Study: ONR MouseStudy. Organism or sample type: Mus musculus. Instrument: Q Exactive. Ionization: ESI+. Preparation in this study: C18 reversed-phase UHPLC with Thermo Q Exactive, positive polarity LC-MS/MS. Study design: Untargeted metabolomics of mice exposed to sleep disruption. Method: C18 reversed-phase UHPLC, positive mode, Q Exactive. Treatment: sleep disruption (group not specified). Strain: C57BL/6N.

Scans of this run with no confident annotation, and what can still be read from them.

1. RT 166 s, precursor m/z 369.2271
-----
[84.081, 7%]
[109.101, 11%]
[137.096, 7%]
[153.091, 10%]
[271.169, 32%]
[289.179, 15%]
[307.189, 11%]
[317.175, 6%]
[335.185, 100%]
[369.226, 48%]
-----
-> Tentative composition C20H33O6+. This ion alone may not settle the call.
Fragment ions: 369.226: precursor; 335.185: C19H27O5+ (loss of CH6O); 317.175: C19H25O4+ (loss of CH8O2); 307.189: C18H27O4+ (loss of C2H6O2); 289.179: C18H25O3+ (loss of C2H8O3); 271.169: C18H23O2+ (loss of C2H10O4); 153.091: C9H13O2+; 137.096: C9H13O+; 109.101: C8H13+

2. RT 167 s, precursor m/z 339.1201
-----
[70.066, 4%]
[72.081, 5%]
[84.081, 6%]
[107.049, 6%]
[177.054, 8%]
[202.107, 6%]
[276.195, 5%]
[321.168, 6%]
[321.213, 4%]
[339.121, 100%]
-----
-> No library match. No formula scored well. Low-mass fragments fit 84.081 C5H10N+, 72.081 C4H10N+, 70.066 C4H8N+. Possible markers: 84.081 (lysine or pipecolate immonium), 70.066 (proline immonium).

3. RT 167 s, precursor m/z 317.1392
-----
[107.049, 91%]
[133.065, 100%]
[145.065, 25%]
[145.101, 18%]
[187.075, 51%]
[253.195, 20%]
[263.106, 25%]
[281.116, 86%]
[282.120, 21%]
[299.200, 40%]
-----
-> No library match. No formula scored well. Low-mass fragments fit 145.101 C11H13+.
